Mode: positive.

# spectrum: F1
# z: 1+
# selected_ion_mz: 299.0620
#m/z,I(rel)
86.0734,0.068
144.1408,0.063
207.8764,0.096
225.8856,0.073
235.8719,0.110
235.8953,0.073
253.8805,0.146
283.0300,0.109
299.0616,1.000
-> Reads as inorganic or metal-containing ion. Eluted at 353 s.

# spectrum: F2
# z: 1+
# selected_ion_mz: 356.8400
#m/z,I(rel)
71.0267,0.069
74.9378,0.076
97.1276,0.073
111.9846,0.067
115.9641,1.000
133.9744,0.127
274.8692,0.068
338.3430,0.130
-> Reads as inorganic or metal-containing ion. Eluted at 431 s.

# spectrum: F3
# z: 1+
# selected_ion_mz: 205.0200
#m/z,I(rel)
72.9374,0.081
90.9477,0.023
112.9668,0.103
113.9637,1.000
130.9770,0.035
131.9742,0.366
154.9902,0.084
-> Reads as inorganic or metal-containing ion. Eluted at 448 s.

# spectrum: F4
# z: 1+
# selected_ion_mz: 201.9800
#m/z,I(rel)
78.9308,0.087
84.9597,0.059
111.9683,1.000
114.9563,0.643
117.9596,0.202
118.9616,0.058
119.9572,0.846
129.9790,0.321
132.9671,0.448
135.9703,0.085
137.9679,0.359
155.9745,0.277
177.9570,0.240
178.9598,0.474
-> Reads as inorganic or metal-containing ion. Eluted at 713 s.

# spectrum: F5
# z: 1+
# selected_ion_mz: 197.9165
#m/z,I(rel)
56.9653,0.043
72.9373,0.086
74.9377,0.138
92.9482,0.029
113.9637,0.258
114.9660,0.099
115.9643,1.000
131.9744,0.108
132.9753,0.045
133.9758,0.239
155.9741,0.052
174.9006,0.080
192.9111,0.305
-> Reads as inorganic or metal-containing ion. Eluted at 715 s.

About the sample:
MS platform: Q Exactive
Study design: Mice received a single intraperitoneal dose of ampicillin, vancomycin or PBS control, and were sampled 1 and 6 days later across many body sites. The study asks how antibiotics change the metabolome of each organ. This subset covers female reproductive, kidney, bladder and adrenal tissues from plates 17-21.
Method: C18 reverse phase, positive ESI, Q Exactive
Run type: blank
Title: ABX 3D Mouse Plates 17-21
